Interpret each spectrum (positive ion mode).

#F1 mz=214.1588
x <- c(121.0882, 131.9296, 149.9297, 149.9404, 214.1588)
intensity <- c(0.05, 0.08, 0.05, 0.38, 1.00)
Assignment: Reads as inorganic or metal-containing ion. A better scan would help confirm this. Elutes at 576 s.

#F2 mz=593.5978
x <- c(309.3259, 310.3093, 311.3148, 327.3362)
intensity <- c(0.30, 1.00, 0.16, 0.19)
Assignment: [M+H]+ of C38H76N2O2; probably CCCCCCCCCCCCCCCCCC(=O)NCCNC(=O)CCCCCCCCCCCCCCCCC or a near isomer. Class: Fatty Acyls. Elutes at 579 s.
Peak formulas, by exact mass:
- m/z 309.3259 C20H41N2+
- m/z 310.3093 C20H40NO+
- m/z 327.3362 C20H43N2O+
Structure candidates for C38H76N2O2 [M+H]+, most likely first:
- CCCCCCCCCCCCCCCCCC(=O)NCCNC(=O)CCCCCCCCCCCCCCCCC: 0.75
- other: 0.25

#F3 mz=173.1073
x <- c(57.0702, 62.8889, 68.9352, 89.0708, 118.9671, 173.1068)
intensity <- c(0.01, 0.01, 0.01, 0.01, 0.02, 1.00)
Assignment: Ion formula C11H13N2+; adduct and structure open. A better scan would help confirm this. Elutes at 580 s.

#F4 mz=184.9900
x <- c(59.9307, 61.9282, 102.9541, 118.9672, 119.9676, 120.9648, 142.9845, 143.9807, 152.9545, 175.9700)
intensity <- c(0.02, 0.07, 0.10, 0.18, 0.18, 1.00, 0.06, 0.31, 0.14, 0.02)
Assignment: Reads as inorganic or metal-containing ion. Elutes at 581 s.

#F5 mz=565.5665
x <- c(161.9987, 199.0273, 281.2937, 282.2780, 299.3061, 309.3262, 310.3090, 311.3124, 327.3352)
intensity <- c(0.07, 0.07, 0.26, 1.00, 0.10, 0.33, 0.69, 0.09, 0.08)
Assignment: [M+H]+ of C36H72N2O2; probably N-[2-(hexadecanoylamino)ethyl]octadecanamide, CCCCCCCCCCCCCCCCCC(=O)NCCNC(=O)CCCCCCCCCCCCCCC or a near isomer. Class: Fatty Acyls. Elutes at 586 s.
Peak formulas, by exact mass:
- m/z 282.2780 C18H36NO+
- m/z 299.3061 C18H39N2O+
- m/z 309.3262 C20H41N2+
Structure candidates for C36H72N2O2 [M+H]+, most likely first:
- N-[2-(hexadecanoylamino)ethyl]octadecanamide, CCCCCCCCCCCCCCCCCC(=O)NCCNC(=O)CCCCCCCCCCCCCCC: 0.73
- other: 0.27

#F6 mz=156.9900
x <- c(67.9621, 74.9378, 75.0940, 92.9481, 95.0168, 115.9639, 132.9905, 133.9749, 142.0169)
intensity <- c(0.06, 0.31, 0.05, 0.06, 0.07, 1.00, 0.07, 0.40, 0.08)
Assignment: Reads as inorganic or metal-containing ion. Elutes at 588 s.

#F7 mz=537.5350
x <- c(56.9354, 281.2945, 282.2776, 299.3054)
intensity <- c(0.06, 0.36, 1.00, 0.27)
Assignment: Ion formula C34H69N2O2+; adduct and structure open. Elutes at 590 s.

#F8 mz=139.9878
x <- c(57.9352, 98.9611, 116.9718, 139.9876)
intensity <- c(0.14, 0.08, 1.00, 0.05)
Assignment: Reads as inorganic or metal-containing ion. Elutes at 594 s.

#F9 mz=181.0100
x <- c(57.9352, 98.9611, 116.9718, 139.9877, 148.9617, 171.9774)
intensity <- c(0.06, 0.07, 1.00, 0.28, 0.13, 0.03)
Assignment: Reads as inorganic or metal-containing ion. Elutes at 594 s.

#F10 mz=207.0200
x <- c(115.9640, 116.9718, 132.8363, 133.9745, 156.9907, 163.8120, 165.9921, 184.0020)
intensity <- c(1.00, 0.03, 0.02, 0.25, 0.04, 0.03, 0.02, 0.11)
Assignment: Reads as inorganic or metal-containing ion. A better scan would help confirm this. Elutes at 603 s.

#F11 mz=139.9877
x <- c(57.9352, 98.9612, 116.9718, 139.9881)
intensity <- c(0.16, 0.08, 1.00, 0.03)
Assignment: Reads as inorganic or metal-containing ion. Elutes at 604 s.

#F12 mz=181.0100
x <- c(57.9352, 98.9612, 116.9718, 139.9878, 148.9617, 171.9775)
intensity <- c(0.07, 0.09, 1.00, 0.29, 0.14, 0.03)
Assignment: Reads as inorganic or metal-containing ion. Elutes at 605 s.

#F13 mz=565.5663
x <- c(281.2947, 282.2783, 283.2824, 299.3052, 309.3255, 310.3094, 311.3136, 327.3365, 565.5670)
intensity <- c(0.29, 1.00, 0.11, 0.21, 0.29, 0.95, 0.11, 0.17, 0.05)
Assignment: [M+H]+ of C36H72N2O2; probably N-[2-(hexadecanoylamino)ethyl]octadecanamide, CCCCCCCCCCCCCCCCCC(=O)NCCNC(=O)CCCCCCCCCCCCCCC or a near isomer. Class: Fatty Acyls. Elutes at 607 s.
Peak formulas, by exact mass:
- m/z 281.2947 C18H37N2+
- m/z 282.2783 C18H36NO+
- m/z 299.3052 C18H39N2O+
- m/z 309.3255 C20H41N2+
- m/z 310.3094 C20H40NO+
- m/z 327.3365 C20H43N2O+
- m/z 565.5670 C36H73N2O2+ (precursor)
Structure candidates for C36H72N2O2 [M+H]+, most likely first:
- N-[2-(hexadecanoylamino)ethyl]octadecanamide, CCCCCCCCCCCCCCCCCC(=O)NCCNC(=O)CCCCCCCCCCCCCCC: 0.73
- other: 0.27

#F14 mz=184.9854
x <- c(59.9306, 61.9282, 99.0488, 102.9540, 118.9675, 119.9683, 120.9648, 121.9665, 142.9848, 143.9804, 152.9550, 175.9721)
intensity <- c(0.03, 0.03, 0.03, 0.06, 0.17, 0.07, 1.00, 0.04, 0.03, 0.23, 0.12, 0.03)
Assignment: Reads as inorganic or metal-containing ion. Elutes at 612 s.

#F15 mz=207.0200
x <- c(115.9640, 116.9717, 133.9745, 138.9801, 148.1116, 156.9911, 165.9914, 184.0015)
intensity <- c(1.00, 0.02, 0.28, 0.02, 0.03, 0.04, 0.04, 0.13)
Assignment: Reads as inorganic or metal-containing ion. A better scan would help confirm this. Elutes at 613 s.

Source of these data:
Organism or sample type: Rattus norvegicus
Mass spectrometer: Q Exactive
Run details: material: cecum; setting: site MI; extract: 50% MeOH; method: C18 reverse phase, positive mode, Q Exactive
Study: CMI - SEED - Cecum Metabolomics
MassIVE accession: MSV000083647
